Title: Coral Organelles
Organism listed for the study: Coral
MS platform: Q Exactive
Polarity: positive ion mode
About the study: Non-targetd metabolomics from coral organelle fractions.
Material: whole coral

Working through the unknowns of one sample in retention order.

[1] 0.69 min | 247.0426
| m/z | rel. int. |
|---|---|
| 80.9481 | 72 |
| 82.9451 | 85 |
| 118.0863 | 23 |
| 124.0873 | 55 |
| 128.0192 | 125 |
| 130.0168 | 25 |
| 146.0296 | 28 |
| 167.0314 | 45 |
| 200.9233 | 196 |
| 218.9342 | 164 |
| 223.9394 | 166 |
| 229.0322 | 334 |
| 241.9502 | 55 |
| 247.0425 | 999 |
Mass differences fit H2O to 229.0322. Formula: undetermined. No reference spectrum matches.

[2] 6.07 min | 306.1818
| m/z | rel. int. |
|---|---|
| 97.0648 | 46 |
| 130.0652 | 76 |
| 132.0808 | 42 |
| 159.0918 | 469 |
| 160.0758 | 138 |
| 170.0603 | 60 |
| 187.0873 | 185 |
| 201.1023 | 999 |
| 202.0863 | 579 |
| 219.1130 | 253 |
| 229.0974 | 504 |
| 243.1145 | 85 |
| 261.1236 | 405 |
Mass differences fit C2H7N to 261.1236. Low-mass fragments fit 159.0918 C10H11N2+, 130.0652 C9H8N+. Often a marker: 159.0918 (tryptophan immonium); isomers are possible. Ranked ion formulas (unconfirmed): C16H24N3O3+ (89% of fragment height). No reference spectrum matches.

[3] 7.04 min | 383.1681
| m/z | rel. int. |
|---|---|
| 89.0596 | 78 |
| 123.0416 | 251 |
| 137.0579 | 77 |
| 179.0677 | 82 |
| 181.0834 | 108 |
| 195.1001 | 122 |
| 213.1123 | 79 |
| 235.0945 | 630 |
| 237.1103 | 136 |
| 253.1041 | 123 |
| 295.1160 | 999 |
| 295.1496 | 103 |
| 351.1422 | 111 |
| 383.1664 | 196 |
Mass differences fit CH4O to 351.1422, C6H10O4 to 237.1103. C17H28NaO8+; most likely C17H28O8 as [M+Na]+. No structure assigned. Confidence 0.88.

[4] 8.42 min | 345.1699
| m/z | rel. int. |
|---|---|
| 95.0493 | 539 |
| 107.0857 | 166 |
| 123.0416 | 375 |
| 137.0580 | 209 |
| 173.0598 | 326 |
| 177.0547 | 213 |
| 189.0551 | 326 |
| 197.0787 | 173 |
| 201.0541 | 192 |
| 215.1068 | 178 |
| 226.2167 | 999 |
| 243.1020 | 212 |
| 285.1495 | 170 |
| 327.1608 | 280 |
Mass differences fit C2H4O2 to 285.1495. Composition C20H25O5+; not identified further. Confidence 0.98.

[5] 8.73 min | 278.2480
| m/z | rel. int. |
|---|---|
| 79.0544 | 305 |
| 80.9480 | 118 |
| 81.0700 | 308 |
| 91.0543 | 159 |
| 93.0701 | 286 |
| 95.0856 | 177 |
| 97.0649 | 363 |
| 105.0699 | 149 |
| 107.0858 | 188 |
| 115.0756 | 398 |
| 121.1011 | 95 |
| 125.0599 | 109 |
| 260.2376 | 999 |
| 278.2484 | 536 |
Mass differences fit H2O to 260.2376. Ion formula probably C18H32NO+. The call may need more than this one scan. Confidence 0.76.

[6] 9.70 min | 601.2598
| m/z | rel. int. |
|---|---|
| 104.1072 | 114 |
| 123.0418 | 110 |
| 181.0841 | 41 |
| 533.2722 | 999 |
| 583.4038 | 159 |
Low-mass fragments fit 104.1072 C5H14NO+. Formula: undetermined. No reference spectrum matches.

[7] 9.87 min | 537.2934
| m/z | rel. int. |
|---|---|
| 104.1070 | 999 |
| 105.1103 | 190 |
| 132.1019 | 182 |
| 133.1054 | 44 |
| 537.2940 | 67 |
Low-mass fragments fit 132.1019 C6H14NO2+, 104.1070 C5H14NO+. Often a marker: 104.1070 (choline); isomers are possible. Formula: undetermined. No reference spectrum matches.

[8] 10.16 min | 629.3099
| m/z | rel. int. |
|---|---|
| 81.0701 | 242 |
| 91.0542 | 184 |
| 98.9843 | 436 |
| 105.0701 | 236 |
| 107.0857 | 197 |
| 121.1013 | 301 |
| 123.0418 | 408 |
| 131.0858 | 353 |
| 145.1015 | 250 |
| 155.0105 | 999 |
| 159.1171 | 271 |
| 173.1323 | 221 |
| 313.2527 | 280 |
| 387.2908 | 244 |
Low-mass fragments fit 173.1323 C13H17+, 159.1171 C12H15+, 145.1015 C11H13+, 131.0858 C10H11+, 121.1013 C9H13+, 107.0857 C8H11+, 105.0701 C8H9+, 81.0701 C6H9+. Ranked ion formulas (unconfirmed): C36H46NaO8+ (96% of fragment height). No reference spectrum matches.

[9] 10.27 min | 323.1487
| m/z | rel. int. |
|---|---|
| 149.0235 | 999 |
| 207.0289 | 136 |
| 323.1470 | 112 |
Ion formula probably C15H24NaO6+. Confidence 0.67.

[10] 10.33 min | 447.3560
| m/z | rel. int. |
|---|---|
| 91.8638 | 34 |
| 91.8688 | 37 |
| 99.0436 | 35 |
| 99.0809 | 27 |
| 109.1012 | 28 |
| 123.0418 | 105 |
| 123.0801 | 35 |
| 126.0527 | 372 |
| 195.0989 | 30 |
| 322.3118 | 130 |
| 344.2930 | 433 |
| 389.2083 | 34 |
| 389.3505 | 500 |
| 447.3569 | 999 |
[M+Na]+ of C25H48N2O3; a weak lead is CCCCCCCCC=CCCCCCCCC(=O)NCCC[N+](C)(C)CC(=O)[O-] or something close to it. Confidence 0.50.
Structure candidates for C25H48N2O3 [M+Na]+, most likely first: CCCCCCCCC=CCCCCCCCC(=O)NCCC[N+](C)(C)CC(=O)[O-] 0.50; something else 0.50

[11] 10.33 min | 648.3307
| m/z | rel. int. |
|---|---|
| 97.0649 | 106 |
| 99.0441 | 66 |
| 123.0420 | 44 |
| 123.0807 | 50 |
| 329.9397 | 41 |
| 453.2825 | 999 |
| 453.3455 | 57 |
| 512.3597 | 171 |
Low-mass fragments fit 99.0441 C5H7O2+, 97.0649 C6H9O+. Formula: undetermined. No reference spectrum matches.

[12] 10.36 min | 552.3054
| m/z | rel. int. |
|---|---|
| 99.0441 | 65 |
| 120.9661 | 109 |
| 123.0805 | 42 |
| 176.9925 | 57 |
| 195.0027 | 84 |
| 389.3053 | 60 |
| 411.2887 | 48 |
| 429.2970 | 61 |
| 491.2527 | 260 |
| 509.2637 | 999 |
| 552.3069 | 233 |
Tentatively the lipid LPE 22:4 (C27H48NO7P, [M+Na]+). Confidence 0.57.

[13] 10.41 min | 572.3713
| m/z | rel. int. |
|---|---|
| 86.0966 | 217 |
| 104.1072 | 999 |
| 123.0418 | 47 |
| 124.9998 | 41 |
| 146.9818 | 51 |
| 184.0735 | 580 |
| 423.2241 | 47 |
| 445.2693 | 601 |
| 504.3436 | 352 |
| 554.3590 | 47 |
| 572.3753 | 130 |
Tentatively the lipid LPC 22:4 (C30H54NO7P, [M+H]+). Another ion of the same compound would help confirm this. Confidence 0.52.

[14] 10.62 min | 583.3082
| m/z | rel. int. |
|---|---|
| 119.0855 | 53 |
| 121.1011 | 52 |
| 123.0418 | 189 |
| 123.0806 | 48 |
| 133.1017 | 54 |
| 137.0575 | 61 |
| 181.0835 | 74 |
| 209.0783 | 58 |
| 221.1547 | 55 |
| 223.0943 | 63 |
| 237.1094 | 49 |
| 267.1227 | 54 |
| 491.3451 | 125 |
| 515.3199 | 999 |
Low-mass fragments fit 133.1017 C10H13+, 121.1011 C9H13+, 119.0855 C9H11+. Formula: undetermined. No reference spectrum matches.

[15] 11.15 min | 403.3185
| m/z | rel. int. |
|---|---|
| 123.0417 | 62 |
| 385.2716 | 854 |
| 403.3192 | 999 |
Composition C24H44NaO3+; not identified further. Another ion of the same compound would help confirm this.

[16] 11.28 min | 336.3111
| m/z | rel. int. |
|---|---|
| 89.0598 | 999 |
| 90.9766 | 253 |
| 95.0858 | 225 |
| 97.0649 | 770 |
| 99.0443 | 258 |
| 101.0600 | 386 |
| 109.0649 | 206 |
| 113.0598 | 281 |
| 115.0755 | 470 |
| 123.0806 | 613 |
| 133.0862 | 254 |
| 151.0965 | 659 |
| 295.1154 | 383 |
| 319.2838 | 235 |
Mass differences fit NH3 to 319.2838. [M+NH4]+ of C18H38O4; probably Triethylene Glycol Monododecyl Ether, CCCCCCCCCCCCOCCOCCOCCO or a near isomer. Confidence 0.79.
Structure candidates for C18H38O4 [M+NH4]+, most likely first: Triethylene Glycol Monododecyl Ether, CCCCCCCCCCCCOCCOCCOCCO 0.35; something else 0.65

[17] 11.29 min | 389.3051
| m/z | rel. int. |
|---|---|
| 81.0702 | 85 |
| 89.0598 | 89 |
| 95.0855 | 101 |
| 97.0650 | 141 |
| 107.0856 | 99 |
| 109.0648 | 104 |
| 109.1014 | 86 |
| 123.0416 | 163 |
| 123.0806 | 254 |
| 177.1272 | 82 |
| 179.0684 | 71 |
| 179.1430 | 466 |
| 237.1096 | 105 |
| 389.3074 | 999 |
Ion formula probably C25H41O3+. Confidence 0.79.

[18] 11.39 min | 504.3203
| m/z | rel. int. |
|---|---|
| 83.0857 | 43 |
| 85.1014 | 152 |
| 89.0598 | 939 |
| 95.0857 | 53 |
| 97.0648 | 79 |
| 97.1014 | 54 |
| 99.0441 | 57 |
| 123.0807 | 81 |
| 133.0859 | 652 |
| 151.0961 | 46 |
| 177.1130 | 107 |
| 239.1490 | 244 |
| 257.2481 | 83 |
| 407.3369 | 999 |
[M+NH4]+ of C22H46O9S; probably C12-alkyl-5-ethoxy-sulfate, CCCCCCCCCCCCOCCOCCOCCOCCOCCOS(=O)(=O)O or a near isomer. Likely class: Organic sulfuric acids and derivatives. Confidence 0.73.
Structure candidates for C22H46O9S [M+NH4]+, most likely first: C12-alkyl-5-ethoxy-sulfate, CCCCCCCCCCCCOCCOCCOCCOCCOCCOS(=O)(=O)O 0.73; something else 0.27

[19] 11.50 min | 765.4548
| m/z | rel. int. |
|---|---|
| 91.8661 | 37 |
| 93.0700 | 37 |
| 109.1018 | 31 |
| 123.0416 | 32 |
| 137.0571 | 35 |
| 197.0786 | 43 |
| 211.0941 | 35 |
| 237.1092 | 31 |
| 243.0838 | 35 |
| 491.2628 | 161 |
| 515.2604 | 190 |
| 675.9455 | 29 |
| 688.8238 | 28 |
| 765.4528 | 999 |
Ion formula probably C43H66NaO10+. Confidence 0.62.
